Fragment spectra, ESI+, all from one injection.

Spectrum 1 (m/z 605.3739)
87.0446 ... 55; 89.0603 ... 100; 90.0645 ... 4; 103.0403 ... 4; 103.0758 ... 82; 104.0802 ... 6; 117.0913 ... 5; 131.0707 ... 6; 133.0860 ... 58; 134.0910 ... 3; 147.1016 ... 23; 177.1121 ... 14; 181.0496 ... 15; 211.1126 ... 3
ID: Tentatively COCCOCCOCCOCCOCCOCCOCCOCCOCCOCCOCCOCCOCCO (C27H56O14, [M+H]+). RT = 166 s.
Possible structures for C27H56O14 [M+H]+ (probability): COCCOCCOCCOCCOCCOCCOCCOCCOCCOCCOCCOCCOCCO (0.60); not listed (0.40)
Peaks: 181.0496 C9H9O4+; 177.1121 C8H17O4+; 147.1016 C7H15O3+; 131.0707 C6H11O3+; 117.0913 C6H13O2+; 103.0758 C5H11O2+; 89.0603 C4H9O2+; 87.0446 C4H7O2+

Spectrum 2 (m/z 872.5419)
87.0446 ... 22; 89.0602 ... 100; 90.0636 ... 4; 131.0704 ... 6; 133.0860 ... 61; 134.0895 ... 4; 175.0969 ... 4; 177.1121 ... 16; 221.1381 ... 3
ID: [M+NH4]+ of C38H78O20, probably OCCOCCOCCOCCOCCOCCOCCOCCOCCOCCOCCOCCOCCOCCOCCOCCOCCOCCOCCO. RT = 171 s.
Possible structures for C38H78O20 [M+NH4]+ (probability): OCCOCCOCCOCCOCCOCCOCCOCCOCCOCCOCCOCCOCCOCCOCCOCCOCCOCCOCCO (0.73); not listed (0.27)
Peaks: 177.1121 C8H17O4+; 175.0969 C8H15O4+; 131.0704 C6H11O3+; 89.0602 C4H9O2+; 87.0446 C4H7O2+

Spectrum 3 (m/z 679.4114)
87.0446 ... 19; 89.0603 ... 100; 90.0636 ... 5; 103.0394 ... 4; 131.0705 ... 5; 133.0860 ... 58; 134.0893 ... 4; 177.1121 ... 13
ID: [M+H]+ of C30H62O16, probably HO-PEG15-OH, OCCOCCOCCOCCOCCOCCOCCOCCOCCOCCOCCOCCOCCOCCOCCO. Class: Organooxygen compounds. RT = 159 s.
Possible structures for C30H62O16 [M+H]+ (probability): HO-PEG15-OH, OCCOCCOCCOCCOCCOCCOCCOCCOCCOCCOCCOCCOCCOCCOCCO (0.86); not listed (0.14)
Peaks: 177.1121 C8H17O4+; 131.0705 C6H11O3+; 103.0394 C4H7O3+; 89.0603 C4H9O2+; 87.0446 C4H7O2+

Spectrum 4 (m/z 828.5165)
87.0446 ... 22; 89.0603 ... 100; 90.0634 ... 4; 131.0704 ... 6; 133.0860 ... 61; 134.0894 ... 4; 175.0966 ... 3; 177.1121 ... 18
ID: [M+NH4]+ of C36H74O19, probably OCCOCCOCCOCCOCCOCCOCCOCCOCCOCCOCCOCCOCCOCCOCCOCCOCCOCCO. RT = 168 s.
Possible structures for C36H74O19 [M+NH4]+ (probability): OCCOCCOCCOCCOCCOCCOCCOCCOCCOCCOCCOCCOCCOCCOCCOCCOCCOCCO (0.70); not listed (0.30)
Peaks: 177.1121 C8H17O4+; 131.0704 C6H11O3+; 89.0603 C4H9O2+; 87.0446 C4H7O2+

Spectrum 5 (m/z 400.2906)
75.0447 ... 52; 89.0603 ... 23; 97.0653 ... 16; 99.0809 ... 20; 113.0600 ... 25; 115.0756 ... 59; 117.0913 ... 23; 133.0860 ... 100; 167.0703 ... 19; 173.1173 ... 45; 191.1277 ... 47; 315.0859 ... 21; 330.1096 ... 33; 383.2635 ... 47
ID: Ion C18H42NO8+, likely [M+NH4]+ of C18H38O8; structure open. A better scan would help confirm this. RT = 164 s.
Possible structures for C18H38O8 [M+NH4]+ (probability): CC(O)COC(C)COC(C)COC(C)COCCOCCOCCO (in silico) (0.06); CC(CO)OCC(C)OCC(C)OCC(C)OCCOCCOCCO (in silico) (0.05); not listed (0.89)
Peaks: 383.2635 C18H39O8+; 191.1277 C9H19O4+; 173.1173 C9H17O3+; 167.0703 C9H11O3+; 117.0913 C6H13O2+; 115.0756 C6H11O2+; 113.0600 C6H9O2+; 99.0809 C6H11O+; 97.0653 C6H9O+; 89.0603 C4H9O2+; 75.0447 C3H7O2+

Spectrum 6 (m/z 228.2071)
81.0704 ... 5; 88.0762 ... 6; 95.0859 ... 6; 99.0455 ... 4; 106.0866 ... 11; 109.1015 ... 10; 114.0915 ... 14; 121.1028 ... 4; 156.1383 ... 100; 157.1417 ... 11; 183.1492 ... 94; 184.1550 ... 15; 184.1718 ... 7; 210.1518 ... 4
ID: Best ion formula, uncertain: C12H26N3O+. A better scan would help confirm this. RT = 175 s.
Peaks: 183.1492 C10H19N2O+; 156.1383 C9H18NO+; 114.0915 C6H12NO+; 109.1015 C8H13+; 95.0859 C7H11+; 88.0762 C4H10NO+; 81.0704 C6H9+

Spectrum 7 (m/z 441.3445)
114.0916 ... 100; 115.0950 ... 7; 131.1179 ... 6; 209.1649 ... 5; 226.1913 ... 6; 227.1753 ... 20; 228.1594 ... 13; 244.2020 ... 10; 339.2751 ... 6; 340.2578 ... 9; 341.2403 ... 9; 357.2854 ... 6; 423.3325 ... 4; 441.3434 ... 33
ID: Best ion formula, uncertain: C23H45N4O4+. RT = 168 s.
Peaks: 441.3434 precursor; 423.3325 C23H43N4O3+; 357.2854 C18H37N4O3+; 339.2751 C18H35N4O2+; 244.2020 C12H26N3O2+; 228.1594 C12H22NO3+; 227.1753 C12H23N2O2+; 226.1913 C12H24N3O+; 209.1649 C12H21N2O+; 131.1179 C6H15N2O+; 114.0916 C6H12NO+

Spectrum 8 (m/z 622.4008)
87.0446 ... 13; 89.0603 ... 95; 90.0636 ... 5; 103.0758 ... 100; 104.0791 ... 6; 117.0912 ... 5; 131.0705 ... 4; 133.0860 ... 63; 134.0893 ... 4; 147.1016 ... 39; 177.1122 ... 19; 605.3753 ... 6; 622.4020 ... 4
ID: Tentatively COCCOCCOCCOCCOCCOCCOCCOCCOCCOCCOCCOCCOCCO (C27H56O14, [M+NH4]+). RT = 164 s.
Possible structures for C27H56O14 [M+NH4]+ (probability): COCCOCCOCCOCCOCCOCCOCCOCCOCCOCCOCCOCCOCCO (0.65); not listed (0.35)
Peaks: 622.4020 precursor; 605.3753 C27H57O14+; 177.1122 C8H17O4+; 147.1016 C7H15O3+; 131.0705 C6H11O3+; 117.0912 C6H13O2+; 103.0758 C5H11O2+; 89.0603 C4H9O2+; 87.0446 C4H7O2+

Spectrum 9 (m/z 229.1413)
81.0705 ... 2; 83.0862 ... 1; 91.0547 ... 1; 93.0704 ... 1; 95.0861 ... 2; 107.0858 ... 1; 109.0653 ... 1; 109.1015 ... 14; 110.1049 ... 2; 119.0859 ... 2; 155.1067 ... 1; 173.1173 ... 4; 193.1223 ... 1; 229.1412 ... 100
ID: Likely Triethylene glycol monobutyl ether, CCCCOCCOCCOCCO or a close isomer (C10H22O4, [M+Na]+). Another ion of the same compound would help confirm this. RT = 165 s.
Peaks: 229.1412 precursor; 173.1173 C9H17O3+; 155.1067 C9H15O2+; 119.0859 C9H11+; 109.1015 C8H13+; 109.0653 C7H9O+; 107.0858 C8H11+; 95.0861 C7H11+; 93.0704 C7H9+; 91.0547 C7H7+; 83.0862 C6H11+; 81.0705 C6H9+

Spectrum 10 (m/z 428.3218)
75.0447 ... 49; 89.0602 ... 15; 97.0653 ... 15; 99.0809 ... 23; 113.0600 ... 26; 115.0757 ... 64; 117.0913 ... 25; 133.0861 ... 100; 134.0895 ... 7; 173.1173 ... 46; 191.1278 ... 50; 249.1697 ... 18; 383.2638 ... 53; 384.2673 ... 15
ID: Best ion formula, uncertain: C20H46NO8+. The call may need more than this one scan. RT = 162 s.
Peaks: 383.2638 C18H39O8+; 191.1278 C9H19O4+; 173.1173 C9H17O3+; 117.0913 C6H13O2+; 115.0757 C6H11O2+; 113.0600 C6H9O2+; 99.0809 C6H11O+; 97.0653 C6H9O+; 89.0602 C4H9O2+; 75.0447 C3H7O2+

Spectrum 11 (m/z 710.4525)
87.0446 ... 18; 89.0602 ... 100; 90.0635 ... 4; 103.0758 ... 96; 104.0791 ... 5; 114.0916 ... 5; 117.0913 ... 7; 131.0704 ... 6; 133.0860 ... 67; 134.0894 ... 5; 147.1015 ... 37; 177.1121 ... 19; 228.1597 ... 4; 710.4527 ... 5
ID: Tentatively COCCOCCOCCOCCOCCOCCOCCOCCOCCOCCOCCOCCOCCOCCOCCO (C31H64O16, [M+NH4]+). RT = 170 s.
Possible structures for C31H64O16 [M+NH4]+ (probability): COCCOCCOCCOCCOCCOCCOCCOCCOCCOCCOCCOCCOCCOCCOCCO (0.62); not listed (0.38)
Peaks: 710.4527 precursor; 228.1597 C12H22NO3+; 177.1121 C8H17O4+; 147.1015 C7H15O3+; 131.0704 C6H11O3+; 117.0913 C6H13O2+; 103.0758 C5H11O2+; 89.0602 C4H9O2+; 87.0446 C4H7O2+

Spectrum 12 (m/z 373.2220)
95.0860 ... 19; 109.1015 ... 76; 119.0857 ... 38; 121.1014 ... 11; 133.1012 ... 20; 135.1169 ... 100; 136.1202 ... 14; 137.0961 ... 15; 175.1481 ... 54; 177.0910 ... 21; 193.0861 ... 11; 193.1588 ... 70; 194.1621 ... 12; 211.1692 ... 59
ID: Ion C19H33O7+, likely [M+H]+ of C19H32O7; structure open. RT = 164 s.
Possible structures for C19H32O7 [M+H]+ (probability): CC1=CC(=O)CC(C)(C)C1CCC(C)OC1OC(CO)C(O)C(O)C1O (0.12); not listed (0.88)
Peaks: 211.1692 C13H23O2+; 193.1588 C13H21O+; 193.0861 C11H13O3+; 177.0910 C11H13O2+; 175.1481 C13H19+; 137.0961 C9H13O+; 135.1169 C10H15+; 121.1014 C9H13+; 119.0857 C9H11+; 109.1015 C8H13+; 95.0860 C7H11+

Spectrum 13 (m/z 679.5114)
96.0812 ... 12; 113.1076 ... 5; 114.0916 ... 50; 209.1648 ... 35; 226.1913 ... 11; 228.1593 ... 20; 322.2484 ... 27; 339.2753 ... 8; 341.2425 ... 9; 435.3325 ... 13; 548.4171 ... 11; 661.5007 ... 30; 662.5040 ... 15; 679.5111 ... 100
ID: Best ion formula, uncertain: C36H67N6O6+. A better scan would help confirm this. RT = 164 s.
Peaks: 679.5111 precursor; 661.5007 C36H65N6O5+; 548.4171 C30H54N5O4+; 435.3325 C24H43N4O3+; 341.2425 C16H31N5O3+•; 339.2753 C18H35N4O2+; 322.2484 C18H32N3O2+; 228.1593 C12H22NO3+; 226.1913 C12H24N3O+; 209.1648 C12H21N2O+; 114.0916 C6H12NO+; 113.1076 C6H13N2+; 96.0812 C6H10N+

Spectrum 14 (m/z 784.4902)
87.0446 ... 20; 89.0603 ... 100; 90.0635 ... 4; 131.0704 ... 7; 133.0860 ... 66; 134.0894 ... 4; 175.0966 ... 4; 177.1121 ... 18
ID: [M+NH4]+ of C34H70O18, probably HO-PEG17-OH, OCCOCCOCCOCCOCCOCCOCCOCCOCCOCCOCCOCCOCCOCCOCCOCCOCCO. RT = 164 s.
Possible structures for C34H70O18 [M+NH4]+ (probability): HO-PEG17-OH, OCCOCCOCCOCCOCCOCCOCCOCCOCCOCCOCCOCCOCCOCCOCCOCCOCCO (0.87); not listed (0.13)
Peaks: 177.1121 C8H17O4+; 131.0704 C6H11O3+; 89.0603 C4H9O2+; 87.0446 C4H7O2+

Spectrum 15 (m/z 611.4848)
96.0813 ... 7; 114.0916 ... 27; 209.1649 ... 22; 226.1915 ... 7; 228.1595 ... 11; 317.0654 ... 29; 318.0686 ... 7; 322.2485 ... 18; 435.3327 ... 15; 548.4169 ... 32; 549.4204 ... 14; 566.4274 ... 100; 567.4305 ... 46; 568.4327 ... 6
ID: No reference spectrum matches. No formula scored well. Mass differences fit C2H7N to 566.4274. Low-mass fragments fit 114.0916 C6H12NO+, 96.0813 C6H10N+. RT = 157 s

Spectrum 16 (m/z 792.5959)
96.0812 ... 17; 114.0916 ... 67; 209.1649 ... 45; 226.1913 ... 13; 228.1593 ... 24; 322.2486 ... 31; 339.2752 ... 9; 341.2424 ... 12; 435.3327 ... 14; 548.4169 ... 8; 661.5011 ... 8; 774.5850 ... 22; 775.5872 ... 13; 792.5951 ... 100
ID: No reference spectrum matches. No formula scored well. Mass differences fit H2O to 774.5850. Low-mass fragments fit 114.0916 C6H12NO+, 96.0812 C6H10N+. RT = 171 s

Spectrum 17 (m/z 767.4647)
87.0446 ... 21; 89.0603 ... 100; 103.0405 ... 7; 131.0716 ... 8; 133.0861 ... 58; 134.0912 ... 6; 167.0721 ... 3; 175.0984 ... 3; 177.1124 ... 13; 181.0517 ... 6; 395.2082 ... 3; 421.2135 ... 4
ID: [M+H]+ of C34H70O18, probably HO-PEG17-OH, OCCOCCOCCOCCOCCOCCOCCOCCOCCOCCOCCOCCOCCOCCOCCOCCOCCO. Class: Organooxygen compounds. RT = 167 s.
Possible structures for C34H70O18 [M+H]+ (probability): HO-PEG17-OH, OCCOCCOCCOCCOCCOCCOCCOCCOCCOCCOCCOCCOCCOCCOCCOCCOCCO (0.79); not listed (0.21)
Peaks: 177.1124 C8H17O4+; 89.0603 C4H9O2+; 87.0446 C4H7O2+

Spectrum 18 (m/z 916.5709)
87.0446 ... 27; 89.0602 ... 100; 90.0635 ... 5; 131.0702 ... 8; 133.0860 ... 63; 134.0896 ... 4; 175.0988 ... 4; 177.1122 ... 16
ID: [M+NH4]+ of C40H82O21, probably OCCOCCOCCOCCOCCOCCOCCOCCOCCOCCOCCOCCOCCOCCOCCOCCOCCOCCOCCOCCO. RT = 173 s.
Possible structures for C40H82O21 [M+NH4]+ (probability): OCCOCCOCCOCCOCCOCCOCCOCCOCCOCCOCCOCCOCCOCCOCCOCCOCCOCCOCCOCCO (0.77); not listed (0.23)
Peaks: 177.1122 C8H17O4+; 131.0702 C6H11O3+; 89.0602 C4H9O2+; 87.0446 C4H7O2+

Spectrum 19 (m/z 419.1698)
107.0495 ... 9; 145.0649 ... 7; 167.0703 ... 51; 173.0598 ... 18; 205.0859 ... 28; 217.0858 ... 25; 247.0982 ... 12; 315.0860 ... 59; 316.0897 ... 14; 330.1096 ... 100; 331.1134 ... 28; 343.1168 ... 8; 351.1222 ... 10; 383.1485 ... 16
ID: Likely syringaresinol, COc1cc(C2OCC3C(c4cc(OC)c(O)c(OC)c4)OCC23)cc(OC)c1O or a close isomer (C22H26O8, [M+H]+). RT = 162 s.
Possible structures for C22H26O8 [M+H]+ (probability): syringaresinol, COc1cc(C2OCC3C(c4cc(OC)c(O)c(OC)c4)OCC23)cc(OC)c1O (0.44); not listed (0.56)
Peaks: 383.1485 C22H23O6+; 351.1222 C21H19O5+; 343.1168 C19H19O6+; 330.1096 C18H18O6+•; 315.0860 C17H15O6+; 217.0858 C13H13O3+; 205.0859 C12H13O3+; 173.0598 C11H9O2+; 167.0703 C9H11O3+; 145.0649 C10H9O+; 107.0495 C7H7O+

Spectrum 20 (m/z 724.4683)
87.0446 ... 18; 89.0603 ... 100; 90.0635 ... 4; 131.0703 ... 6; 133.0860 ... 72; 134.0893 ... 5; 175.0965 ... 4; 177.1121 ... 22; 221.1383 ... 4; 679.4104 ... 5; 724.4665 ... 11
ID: Best ion formula, uncertain: C32H70NO16+. RT = 158 s.
Possible structures for C32H66O16 [M+NH4]+ (probability): OCCOCCOCCOCCOCCOCCOCCOCCCCOCCOCCOCCOCCOCCOCCOCCO (in silico) (0.11); CCOCCOCCOCCOCCOCCOCCOCCOCCOCCOCCOCCOCCOCCOCCOCCO (0.04); not listed (0.85)
Peaks: 724.4665 precursor; 679.4104 C30H63O16+; 177.1121 C8H17O4+; 131.0703 C6H11O3+; 89.0603 C4H9O2+; 87.0446 C4H7O2+

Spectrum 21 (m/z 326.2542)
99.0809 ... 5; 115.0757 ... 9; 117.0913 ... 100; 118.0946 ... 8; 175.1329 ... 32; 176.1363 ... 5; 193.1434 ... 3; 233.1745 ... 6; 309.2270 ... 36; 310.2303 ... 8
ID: Ion C15H36NO6+, likely [M+NH4]+ of C15H32O6; structure open. RT = 171 s.
Possible structures for C15H32O6 [M+NH4]+ (probability): OCCCOCCCOCCCOCCCOCCCO (0.24); PPG (5), CC(O)COC(C)COC(C)COC(C)COC(C)CO (0.07); not listed (0.69)
Peaks: 309.2270 C15H33O6+; 233.1745 C12H25O4+; 175.1329 C9H19O3+; 117.0913 C6H13O2+; 115.0757 C6H11O2+; 99.0809 C6H11O+

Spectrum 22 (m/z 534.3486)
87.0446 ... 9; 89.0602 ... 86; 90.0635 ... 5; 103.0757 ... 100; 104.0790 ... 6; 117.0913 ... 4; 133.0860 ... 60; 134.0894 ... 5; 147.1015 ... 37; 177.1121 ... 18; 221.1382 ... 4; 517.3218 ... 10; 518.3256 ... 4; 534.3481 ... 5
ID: [M+NH4]+ of C23H48O12, probably COCCOCCOCCOCCOCCOCCOCCOCCOCCOCCOCCO. RT = 155 s.
Possible structures for C23H48O12 [M+NH4]+ (probability): COCCOCCOCCOCCOCCOCCOCCOCCOCCOCCOCCO (0.77); not listed (0.23)
Peaks: 534.3481 precursor; 517.3218 C23H49O12+; 177.1121 C8H17O4+; 147.1015 C7H15O3+; 103.0757 C5H11O2+; 89.0602 C4H9O2+; 87.0446 C4H7O2+

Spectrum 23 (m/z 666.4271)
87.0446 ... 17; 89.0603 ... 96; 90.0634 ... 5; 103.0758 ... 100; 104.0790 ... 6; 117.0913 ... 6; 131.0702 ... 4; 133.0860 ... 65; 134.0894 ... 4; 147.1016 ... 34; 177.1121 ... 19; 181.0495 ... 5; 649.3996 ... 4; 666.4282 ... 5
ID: [M+NH4]+ of C29H60O15, probably COCCOCCOCCOCCOCCOCCOCCOCCOCCOCCOCCOCCOCCOCCO. RT = 168 s.
Possible structures for C29H60O15 [M+NH4]+ (probability): COCCOCCOCCOCCOCCOCCOCCOCCOCCOCCOCCOCCOCCOCCO (0.72); not listed (0.28)
Peaks: 666.4282 precursor; 181.0495 C9H9O4+; 177.1121 C8H17O4+; 147.1016 C7H15O3+; 131.0702 C6H11O3+; 117.0913 C6H13O2+; 103.0758 C5H11O2+; 89.0603 C4H9O2+; 87.0446 C4H7O2+

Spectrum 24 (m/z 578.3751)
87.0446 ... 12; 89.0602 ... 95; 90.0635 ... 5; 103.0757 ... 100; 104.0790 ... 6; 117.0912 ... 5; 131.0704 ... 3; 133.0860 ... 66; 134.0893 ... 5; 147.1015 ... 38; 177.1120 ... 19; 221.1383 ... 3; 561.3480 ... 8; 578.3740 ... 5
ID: [M+NH4]+ of C25H52O13, probably COCCOCCOCCOCCOCCOCCOCCOCCOCCOCCOCCOCCO. Class: Organooxygen compounds. RT = 160 s.
Possible structures for C25H52O13 [M+NH4]+ (probability): COCCOCCOCCOCCOCCOCCOCCOCCOCCOCCOCCOCCO (0.70); not listed (0.30)
Peaks: 578.3740 precursor; 561.3480 C25H53O13+; 177.1120 C8H17O4+; 147.1015 C7H15O3+; 117.0912 C6H13O2+; 103.0757 C5H11O2+; 89.0602 C4H9O2+; 87.0446 C4H7O2+

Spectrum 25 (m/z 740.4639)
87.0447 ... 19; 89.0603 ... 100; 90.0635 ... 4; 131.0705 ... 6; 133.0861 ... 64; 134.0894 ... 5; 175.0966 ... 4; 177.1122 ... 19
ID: [M+NH4]+ of C32H66O17, probably HO-PEG16-OH, OCCOCCOCCOCCOCCOCCOCCOCCOCCOCCOCCOCCOCCOCCOCCOCCO. RT = 161 s.
Possible structures for C32H66O17 [M+NH4]+ (probability): HO-PEG16-OH, OCCOCCOCCOCCOCCOCCOCCOCCOCCOCCOCCOCCOCCOCCOCCOCCO (0.84); not listed (0.16)
Peaks: 177.1122 C8H17O4+; 131.0705 C6H11O3+; 89.0603 C4H9O2+; 87.0447 C4H7O2+

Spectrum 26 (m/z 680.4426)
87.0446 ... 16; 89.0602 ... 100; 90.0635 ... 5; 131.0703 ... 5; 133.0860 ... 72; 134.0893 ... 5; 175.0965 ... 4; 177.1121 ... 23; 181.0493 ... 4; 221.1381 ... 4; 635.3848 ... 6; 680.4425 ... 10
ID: Ion C30H66NO15+, likely [M+NH4]+ of C30H62O15; structure open. Class: Organooxygen compounds. RT = 155 s.
Possible structures for C30H62O15 [M+NH4]+ (probability): CCOCCOCCOCCOCCOCCOCCOCCOCCOCCOCCOCCOCCOCCOCCO (0.43); OCCOCCOCCOCCOCCOCCOCCCCOCCOCCOCCOCCOCCOCCOCCO (0.17); not listed (0.40)
Peaks: 680.4425 precursor; 635.3848 C28H59O15+; 221.1381 C10H21O5+; 177.1121 C8H17O4+; 131.0703 C6H11O3+; 89.0602 C4H9O2+; 87.0446 C4H7O2+

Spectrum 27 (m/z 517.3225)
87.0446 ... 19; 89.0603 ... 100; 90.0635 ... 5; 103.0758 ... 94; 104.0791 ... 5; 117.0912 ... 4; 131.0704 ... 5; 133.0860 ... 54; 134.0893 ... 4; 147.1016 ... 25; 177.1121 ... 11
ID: Tentatively COCCOCCOCCOCCOCCOCCOCCOCCOCCOCCOCCO (C23H48O12, [M+H]+). Class: Organooxygen compounds. RT = 156 s.
Possible structures for C23H48O12 [M+H]+ (probability): COCCOCCOCCOCCOCCOCCOCCOCCOCCOCCOCCO (0.70); not listed (0.30)
Peaks: 177.1121 C8H17O4+; 147.1016 C7H15O3+; 131.0704 C6H11O3+; 103.0758 C5H11O2+; 89.0603 C4H9O2+; 87.0446 C4H7O2+

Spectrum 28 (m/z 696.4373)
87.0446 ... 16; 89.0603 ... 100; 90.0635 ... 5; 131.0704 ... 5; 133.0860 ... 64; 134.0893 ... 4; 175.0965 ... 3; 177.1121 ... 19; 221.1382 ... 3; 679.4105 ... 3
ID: [M+NH4]+ of C30H62O16, probably HO-PEG15-OH, OCCOCCOCCOCCOCCOCCOCCOCCOCCOCCOCCOCCOCCOCCOCCO. Class: Organooxygen compounds. RT = 158 s.
Possible structures for C30H62O16 [M+NH4]+ (probability): HO-PEG15-OH, OCCOCCOCCOCCOCCOCCOCCOCCOCCOCCOCCOCCOCCOCCOCCO (0.89); not listed (0.11)
Peaks: 177.1121 C8H17O4+; 131.0704 C6H11O3+; 89.0603 C4H9O2+; 87.0446 C4H7O2+

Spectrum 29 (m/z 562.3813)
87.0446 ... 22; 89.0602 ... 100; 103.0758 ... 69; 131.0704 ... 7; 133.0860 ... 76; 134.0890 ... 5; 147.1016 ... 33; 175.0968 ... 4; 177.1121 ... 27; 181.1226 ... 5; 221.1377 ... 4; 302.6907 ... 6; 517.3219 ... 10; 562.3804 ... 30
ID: Best ion formula, uncertain: C25H56NO12+. RT = 157 s.
Peaks: 562.3804 precursor; 517.3219 C23H49O12+; 221.1377 C10H21O5+; 181.1226 C11H17O2+; 177.1121 C8H17O4+; 175.0968 C8H15O4+; 147.1016 C7H15O3+; 131.0704 C6H11O3+; 103.0758 C5H11O2+; 89.0602 C4H9O2+; 87.0446 C4H7O2+

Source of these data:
Listed for the study as a whole: Homo sapiens, environmental samples
Mass spectrometer: Orbitrap (Q-Exactive)
Preparation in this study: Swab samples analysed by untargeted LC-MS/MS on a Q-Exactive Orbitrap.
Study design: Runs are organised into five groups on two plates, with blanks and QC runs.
Run details: material: swab
